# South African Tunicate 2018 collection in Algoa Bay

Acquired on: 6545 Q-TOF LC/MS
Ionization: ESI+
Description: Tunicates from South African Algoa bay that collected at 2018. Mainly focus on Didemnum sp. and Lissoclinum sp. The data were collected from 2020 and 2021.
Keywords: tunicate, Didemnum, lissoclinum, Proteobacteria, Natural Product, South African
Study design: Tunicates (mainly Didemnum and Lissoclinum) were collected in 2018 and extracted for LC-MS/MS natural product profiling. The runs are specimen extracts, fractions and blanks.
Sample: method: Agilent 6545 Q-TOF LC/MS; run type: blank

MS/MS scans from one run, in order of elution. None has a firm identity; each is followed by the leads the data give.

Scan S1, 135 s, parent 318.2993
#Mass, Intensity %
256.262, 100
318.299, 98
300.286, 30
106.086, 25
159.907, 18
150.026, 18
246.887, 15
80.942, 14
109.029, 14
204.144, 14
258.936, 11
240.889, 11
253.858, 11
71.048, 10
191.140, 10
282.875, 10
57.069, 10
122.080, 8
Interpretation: Composition C18H40NO3+; not identified further.

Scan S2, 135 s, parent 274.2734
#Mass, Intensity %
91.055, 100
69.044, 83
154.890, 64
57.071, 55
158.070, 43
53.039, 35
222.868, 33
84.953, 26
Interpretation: Best ion formula, uncertain: C16H36NO2+. Much of the strong signal is not assigned to this ion.

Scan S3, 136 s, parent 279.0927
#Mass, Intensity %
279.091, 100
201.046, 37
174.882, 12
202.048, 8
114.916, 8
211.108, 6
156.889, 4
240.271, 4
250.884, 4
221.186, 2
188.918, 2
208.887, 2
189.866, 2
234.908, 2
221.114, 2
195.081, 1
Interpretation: [M+H]+ of C18H15OP; best candidate, uncertain: Triphenylphosphine oxide, O=P(c1ccccc1)(c1ccccc1)c1ccccc1.

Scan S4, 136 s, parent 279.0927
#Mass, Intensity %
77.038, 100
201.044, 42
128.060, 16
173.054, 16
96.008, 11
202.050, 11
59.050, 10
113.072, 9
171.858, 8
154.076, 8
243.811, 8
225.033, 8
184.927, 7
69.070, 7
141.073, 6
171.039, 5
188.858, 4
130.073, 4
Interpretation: Composition C18H16OP+; not identified further.

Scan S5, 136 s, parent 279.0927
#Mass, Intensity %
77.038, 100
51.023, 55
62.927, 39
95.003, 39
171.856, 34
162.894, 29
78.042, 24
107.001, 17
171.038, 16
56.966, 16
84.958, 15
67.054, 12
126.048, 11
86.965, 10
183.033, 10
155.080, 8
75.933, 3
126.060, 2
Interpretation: Composition C18H16OP+; not identified further. Much of the strong signal is not assigned to this ion.

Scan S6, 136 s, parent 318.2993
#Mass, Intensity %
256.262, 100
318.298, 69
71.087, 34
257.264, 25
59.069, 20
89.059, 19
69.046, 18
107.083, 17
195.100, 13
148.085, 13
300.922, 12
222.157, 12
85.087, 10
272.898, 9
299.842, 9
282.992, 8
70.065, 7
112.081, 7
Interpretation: Best ion formula, uncertain: C18H40NO3+.

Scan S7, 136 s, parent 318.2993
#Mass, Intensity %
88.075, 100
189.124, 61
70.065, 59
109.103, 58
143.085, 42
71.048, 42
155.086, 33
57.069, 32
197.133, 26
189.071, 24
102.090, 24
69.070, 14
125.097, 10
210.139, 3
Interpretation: Likely formula C18H39NO3 ([M+H]+, ion C18H40NO3+).

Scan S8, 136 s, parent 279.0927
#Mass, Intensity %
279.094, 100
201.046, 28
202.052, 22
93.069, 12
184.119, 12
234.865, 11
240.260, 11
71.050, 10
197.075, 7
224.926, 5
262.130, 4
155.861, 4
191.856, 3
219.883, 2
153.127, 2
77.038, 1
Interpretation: Likely Triphenylphosphine oxide, O=P(c1ccccc1)(c1ccccc1)c1ccccc1 (C18H15OP, [M+H]+).

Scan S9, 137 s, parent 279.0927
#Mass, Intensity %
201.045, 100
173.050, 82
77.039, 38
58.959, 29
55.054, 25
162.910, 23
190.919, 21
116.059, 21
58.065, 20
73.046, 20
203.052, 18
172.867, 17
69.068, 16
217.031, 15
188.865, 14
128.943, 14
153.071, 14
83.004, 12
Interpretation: Best ion formula, uncertain: C18H16OP+.

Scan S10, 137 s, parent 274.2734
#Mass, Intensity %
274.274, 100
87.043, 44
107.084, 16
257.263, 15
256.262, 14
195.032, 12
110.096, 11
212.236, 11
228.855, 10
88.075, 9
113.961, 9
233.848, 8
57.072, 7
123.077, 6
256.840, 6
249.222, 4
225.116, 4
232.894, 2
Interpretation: Best ion formula, uncertain: C16H36NO2+.

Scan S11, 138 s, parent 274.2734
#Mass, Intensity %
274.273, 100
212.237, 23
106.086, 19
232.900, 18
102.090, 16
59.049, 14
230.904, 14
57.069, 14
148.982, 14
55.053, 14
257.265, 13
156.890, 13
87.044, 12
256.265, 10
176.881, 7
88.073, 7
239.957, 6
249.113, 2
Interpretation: Composition C16H36NO2+; not identified further.

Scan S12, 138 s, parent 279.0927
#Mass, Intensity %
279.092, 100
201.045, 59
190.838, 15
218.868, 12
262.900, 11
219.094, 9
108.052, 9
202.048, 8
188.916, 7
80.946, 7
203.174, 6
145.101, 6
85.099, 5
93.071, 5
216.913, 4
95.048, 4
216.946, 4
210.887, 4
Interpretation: Likely Triphenylphosphine oxide, O=P(c1ccccc1)(c1ccccc1)c1ccccc1 (C18H15OP, [M+H]+).

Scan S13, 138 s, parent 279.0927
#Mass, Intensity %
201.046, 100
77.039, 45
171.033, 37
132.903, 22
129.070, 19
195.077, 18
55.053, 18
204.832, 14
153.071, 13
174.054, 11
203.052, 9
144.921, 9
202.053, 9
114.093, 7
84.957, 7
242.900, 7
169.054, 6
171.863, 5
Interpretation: Best structure, with high confidence: Triphenylphosphine oxide, O=P(c1ccccc1)(c1ccccc1)c1ccccc1 (C18H15OP, [M+H]+).

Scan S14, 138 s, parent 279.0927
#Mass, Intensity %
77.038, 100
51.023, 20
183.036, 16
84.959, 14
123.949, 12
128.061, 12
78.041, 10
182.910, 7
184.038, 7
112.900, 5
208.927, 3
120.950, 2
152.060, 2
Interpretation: Composition C18H16OP+; not identified further. A better scan would help confirm this.

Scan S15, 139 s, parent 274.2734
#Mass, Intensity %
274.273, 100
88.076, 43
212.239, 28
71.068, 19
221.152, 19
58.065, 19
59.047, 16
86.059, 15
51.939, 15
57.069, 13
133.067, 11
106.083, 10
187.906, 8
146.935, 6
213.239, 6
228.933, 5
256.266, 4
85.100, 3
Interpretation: Likely formula C16H35NO2 ([M+H]+, ion C16H36NO2+).

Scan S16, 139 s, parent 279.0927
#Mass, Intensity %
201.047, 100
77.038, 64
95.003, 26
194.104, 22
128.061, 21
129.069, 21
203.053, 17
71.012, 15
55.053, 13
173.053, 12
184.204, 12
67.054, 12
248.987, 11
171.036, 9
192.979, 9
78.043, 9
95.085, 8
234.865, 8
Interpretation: Best structure, with high confidence: Triphenylphosphine oxide, O=P(c1ccccc1)(c1ccccc1)c1ccccc1 (C18H15OP, [M+H]+).

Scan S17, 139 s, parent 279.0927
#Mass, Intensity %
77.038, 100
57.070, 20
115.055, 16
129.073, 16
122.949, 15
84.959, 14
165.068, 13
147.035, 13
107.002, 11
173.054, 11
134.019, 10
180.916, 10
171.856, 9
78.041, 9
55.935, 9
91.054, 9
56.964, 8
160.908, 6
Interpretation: Best ion formula, uncertain: C18H16OP+.

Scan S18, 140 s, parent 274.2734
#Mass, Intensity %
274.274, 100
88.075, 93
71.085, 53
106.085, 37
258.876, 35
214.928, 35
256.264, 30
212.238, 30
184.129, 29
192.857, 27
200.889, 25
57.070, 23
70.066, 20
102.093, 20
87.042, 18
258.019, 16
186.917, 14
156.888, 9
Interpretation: [M+H]+ of C16H35NO2; a weak lead is Lauryldiethanolamine, CCCCCCCCCCCCN(CCO)CCO or something close to it.

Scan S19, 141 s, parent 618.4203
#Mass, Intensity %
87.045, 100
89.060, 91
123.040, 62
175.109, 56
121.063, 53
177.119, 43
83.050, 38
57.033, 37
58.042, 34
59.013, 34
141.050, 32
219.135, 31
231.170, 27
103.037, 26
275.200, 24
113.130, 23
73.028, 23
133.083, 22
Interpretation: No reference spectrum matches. Formula: undetermined. Small ions: 89.060 C4H9O2+, 87.045 C4H7O2+, 83.050 C5H7O+, 73.028 C3H5O2+, 59.013 C2H3O2+, 57.033 C3H5O+.

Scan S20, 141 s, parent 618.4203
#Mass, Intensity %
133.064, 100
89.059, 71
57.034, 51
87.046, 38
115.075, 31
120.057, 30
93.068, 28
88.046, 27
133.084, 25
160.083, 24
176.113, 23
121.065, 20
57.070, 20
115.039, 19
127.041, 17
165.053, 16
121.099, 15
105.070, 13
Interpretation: Best ion formula, uncertain: C32H60NO10+.

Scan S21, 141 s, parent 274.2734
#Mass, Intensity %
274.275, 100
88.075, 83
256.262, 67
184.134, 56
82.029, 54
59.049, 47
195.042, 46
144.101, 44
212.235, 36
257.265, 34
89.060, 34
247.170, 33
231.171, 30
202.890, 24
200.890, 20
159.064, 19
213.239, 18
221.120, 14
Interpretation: Best ion formula, uncertain: C16H36NO2+.

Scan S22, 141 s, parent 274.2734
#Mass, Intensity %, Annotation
57.070, 100, C4H9+
112.899, 38, 
71.086, 34, C5H11+
100.949, 29, 
70.065, 22, C4H8N+
88.076, 19, C4H10NO+
59.049, 17, C3H7O+
111.902, 17, 
109.078, 17, 
165.871, 15, 
258.910, 14, 
105.068, 12, 
167.087, 12, 
190.852, 11, 
216.934, 7, 
239.844, 4, 
158.924, 4, 
Interpretation: Likely formula C16H35NO2 ([M+H]+, ion C16H36NO2+). Likely class: Fatty Acyls.
Structure candidates, most likely first: 30% Lauryldiethanolamine, CCCCCCCCCCCCN(CCO)CCO as [M+H]+; 7% Palmitic acid, CCCCCCCCCCCCCCCC(=O)O as [M+NH4]+; 63% something else

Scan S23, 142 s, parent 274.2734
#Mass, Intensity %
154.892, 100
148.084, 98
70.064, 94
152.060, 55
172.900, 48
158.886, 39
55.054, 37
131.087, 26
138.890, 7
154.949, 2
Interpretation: Composition C16H36NO2+; not identified further. A better scan would help confirm this. Much of the strong signal is not assigned to this ion.

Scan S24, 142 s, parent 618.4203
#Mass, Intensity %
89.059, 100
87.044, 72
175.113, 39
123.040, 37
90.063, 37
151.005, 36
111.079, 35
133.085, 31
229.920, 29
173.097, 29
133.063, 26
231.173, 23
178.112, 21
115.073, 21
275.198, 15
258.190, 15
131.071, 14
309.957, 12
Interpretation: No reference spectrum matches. Formula: undetermined. Small ions: 131.071 C6H11O3+, 89.059 C4H9O2+, 87.044 C4H7O2+.

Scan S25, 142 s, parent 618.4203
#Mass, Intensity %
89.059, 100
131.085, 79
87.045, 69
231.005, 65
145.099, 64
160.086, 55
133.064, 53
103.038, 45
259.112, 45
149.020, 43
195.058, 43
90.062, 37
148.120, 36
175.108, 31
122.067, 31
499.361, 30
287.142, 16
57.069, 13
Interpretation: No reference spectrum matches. Formula: undetermined. Small ions: 160.086 C9H10N3+, 131.085 C10H11+, 103.038 C4H7O3+, 89.059 C4H9O2+, 87.045 C4H7O2+.
